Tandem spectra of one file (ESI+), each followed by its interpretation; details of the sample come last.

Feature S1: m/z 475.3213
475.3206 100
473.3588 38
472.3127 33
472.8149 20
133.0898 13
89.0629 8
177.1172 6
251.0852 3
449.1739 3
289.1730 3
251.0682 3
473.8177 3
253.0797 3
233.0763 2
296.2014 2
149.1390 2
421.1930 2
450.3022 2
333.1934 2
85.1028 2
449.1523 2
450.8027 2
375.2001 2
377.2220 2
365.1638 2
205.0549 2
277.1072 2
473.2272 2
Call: Tentative composition C27H43N2O5+. This spectrum alone may not be enough to confirm it. tR 7.3 min.

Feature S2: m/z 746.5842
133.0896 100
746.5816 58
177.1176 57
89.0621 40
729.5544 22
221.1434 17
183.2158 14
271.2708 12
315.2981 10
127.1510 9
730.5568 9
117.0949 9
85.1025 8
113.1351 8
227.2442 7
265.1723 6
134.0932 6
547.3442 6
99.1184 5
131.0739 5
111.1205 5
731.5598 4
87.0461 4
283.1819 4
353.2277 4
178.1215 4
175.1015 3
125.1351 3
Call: Losses from the precursor: NH3 to 729.5544. Fragments with one fitting formula: 99.1184 C7H15+, 85.1025 C6H13+. tR 7.3 min.

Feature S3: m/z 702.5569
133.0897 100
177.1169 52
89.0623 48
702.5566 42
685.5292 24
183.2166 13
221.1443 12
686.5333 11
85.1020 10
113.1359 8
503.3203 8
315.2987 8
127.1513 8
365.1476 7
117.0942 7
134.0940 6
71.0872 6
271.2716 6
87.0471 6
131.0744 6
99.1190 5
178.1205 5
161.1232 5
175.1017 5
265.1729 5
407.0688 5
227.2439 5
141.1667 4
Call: Losses from the precursor: NH3 to 685.5292. Fragments with one fitting formula: 85.1020 C6H13+, 71.0872 C5H11+. tR 7.3 min.

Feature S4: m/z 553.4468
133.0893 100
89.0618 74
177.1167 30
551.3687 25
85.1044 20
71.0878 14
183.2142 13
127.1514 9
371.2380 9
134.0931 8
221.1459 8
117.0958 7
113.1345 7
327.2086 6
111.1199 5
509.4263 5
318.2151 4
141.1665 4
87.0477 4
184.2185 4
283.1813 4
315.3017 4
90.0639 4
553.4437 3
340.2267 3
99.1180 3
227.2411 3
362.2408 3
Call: Tentative composition C28H61N2O8+. Another ion of the same compound would help confirm this. Some main peaks are unassigned, so the spectrum may be mixed. tR 7.4 min.

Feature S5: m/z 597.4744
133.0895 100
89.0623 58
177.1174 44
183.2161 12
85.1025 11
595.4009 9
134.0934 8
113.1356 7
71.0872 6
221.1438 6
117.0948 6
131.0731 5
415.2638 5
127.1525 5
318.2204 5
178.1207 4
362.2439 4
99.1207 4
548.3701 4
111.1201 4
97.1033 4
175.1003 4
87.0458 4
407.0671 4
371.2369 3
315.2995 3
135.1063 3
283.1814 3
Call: Fragments with one fitting formula: 85.1025 C6H13+, 71.0872 C5H11+. tR 7.4 min.

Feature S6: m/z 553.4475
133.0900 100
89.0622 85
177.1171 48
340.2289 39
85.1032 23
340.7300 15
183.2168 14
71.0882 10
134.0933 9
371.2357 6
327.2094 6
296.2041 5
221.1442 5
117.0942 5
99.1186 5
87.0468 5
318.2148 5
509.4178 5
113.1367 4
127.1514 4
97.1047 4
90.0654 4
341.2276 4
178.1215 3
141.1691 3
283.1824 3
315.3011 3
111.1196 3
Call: Tentative composition C28H61N2O8+. Another ion of the same compound would help confirm this. Some main peaks are unassigned, so the spectrum may be mixed. tR 7.5 min.

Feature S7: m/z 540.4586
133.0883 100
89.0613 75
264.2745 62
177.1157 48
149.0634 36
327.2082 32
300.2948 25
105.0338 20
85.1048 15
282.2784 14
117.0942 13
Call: Tentative composition C32H62NO5+. A better scan would help confirm this. (p = 0.68). tR 8.0 min.

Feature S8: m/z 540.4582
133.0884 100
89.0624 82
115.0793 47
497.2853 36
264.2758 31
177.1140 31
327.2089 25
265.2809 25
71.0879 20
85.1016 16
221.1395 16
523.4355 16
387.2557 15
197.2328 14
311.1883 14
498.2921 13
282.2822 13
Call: Tentative composition C32H62NO5+. A better scan would help confirm this. Some main peaks are unassigned, so the spectrum may be mixed. tR 8.1 min.

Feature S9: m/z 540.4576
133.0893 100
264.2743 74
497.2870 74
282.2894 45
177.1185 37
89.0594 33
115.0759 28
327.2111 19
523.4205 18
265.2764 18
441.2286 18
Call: Tentative composition C32H62NO5+. A better scan would help confirm this. tR 8.1 min.

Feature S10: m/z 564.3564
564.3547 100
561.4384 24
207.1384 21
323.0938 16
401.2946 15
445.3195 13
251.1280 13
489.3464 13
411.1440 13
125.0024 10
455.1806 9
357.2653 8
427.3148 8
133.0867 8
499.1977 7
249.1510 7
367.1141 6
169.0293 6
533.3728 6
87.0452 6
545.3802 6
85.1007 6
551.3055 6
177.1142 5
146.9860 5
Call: Fragments with one fitting formula: 87.0452 C4H7O2+, 85.1007 C6H13+. tR 8.4 min.

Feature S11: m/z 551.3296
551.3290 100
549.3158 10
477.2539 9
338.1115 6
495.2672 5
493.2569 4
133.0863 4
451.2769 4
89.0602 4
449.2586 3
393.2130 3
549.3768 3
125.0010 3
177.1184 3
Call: Losses from the precursor: C4H8 to 495.2672. C33H44FN2O4+; most likely C33H43FN2O4 as [M+H]+. No structure assigned. A better scan would help confirm this. (p = 0.71). tR 8.5 min.
Ranked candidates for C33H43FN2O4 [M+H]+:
  Cc1nc2c(cc(C3CCC(C)(C)CC3)n2C)c(-c2cc(F)c3c(c2C)CCCO3)c1C(OC(C)(C)C)C(=O)O, p=0.27
  something else, p=0.73

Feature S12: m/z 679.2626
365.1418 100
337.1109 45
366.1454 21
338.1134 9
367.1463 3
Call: Ranked ion formulas (unconfirmed): C33H43O15+, score 0.24. tR 8.5 min.

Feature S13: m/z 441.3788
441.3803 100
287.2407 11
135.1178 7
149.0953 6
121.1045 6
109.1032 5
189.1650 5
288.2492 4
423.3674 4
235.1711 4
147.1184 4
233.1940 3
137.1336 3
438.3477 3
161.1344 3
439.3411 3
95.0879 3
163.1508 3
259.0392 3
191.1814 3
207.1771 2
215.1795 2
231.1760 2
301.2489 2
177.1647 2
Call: Losses from the precursor: H2O to 423.3674. Fragments with one fitting formula: 137.1336 C10H17+, 135.1178 C10H15+. Ranked ion formulas (unconfirmed): C24H49N4O3+, score 0.19. tR 8.9 min.

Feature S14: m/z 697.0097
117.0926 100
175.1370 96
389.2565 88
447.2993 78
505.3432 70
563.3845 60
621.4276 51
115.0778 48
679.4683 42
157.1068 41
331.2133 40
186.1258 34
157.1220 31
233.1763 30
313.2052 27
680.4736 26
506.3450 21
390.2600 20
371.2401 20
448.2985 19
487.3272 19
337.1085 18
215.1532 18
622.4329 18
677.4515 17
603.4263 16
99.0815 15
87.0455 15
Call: Fragments with one fitting formula: 117.0926 C6H13O2+, 87.0455 C4H7O2+. tR 9.0 min.

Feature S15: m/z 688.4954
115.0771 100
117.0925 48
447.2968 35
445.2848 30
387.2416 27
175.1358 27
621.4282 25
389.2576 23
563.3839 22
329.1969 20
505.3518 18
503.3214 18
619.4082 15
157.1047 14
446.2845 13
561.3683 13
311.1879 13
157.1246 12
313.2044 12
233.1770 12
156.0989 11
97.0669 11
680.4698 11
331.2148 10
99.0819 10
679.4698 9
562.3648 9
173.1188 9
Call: Fragments with one fitting formula: 117.0925 C6H13O2+, 115.0771 C6H11O2+. tR 9.1 min.

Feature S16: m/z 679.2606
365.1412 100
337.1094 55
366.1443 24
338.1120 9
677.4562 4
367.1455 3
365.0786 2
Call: Ranked ion formulas (unconfirmed): C33H43O15+, score 0.41. tR 9.1 min.

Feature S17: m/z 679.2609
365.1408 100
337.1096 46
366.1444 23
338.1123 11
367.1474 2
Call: Ranked ion formulas (unconfirmed): C33H43O15+, score 0.35. tR 9.2 min.

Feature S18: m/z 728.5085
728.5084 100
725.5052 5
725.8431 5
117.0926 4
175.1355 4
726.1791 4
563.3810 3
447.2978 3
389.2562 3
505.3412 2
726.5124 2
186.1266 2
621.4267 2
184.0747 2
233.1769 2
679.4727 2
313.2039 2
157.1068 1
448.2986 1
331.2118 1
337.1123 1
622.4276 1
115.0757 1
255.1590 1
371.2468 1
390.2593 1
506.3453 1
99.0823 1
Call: Fragments with one fitting formula: 117.0926 C6H13O2+. tR 9.2 min.

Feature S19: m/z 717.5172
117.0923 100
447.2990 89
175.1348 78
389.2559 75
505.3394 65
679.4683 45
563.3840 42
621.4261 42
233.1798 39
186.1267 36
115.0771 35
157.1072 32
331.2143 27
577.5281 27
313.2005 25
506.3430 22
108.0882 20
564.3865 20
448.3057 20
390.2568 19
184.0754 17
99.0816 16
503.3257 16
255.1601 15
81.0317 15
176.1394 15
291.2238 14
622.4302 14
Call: Fragments with one fitting formula: 115.0771 C6H11O2+. tR 9.2 min.

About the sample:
Organism or sample type: Homo sapiens
Acquired on: maXis
Preparation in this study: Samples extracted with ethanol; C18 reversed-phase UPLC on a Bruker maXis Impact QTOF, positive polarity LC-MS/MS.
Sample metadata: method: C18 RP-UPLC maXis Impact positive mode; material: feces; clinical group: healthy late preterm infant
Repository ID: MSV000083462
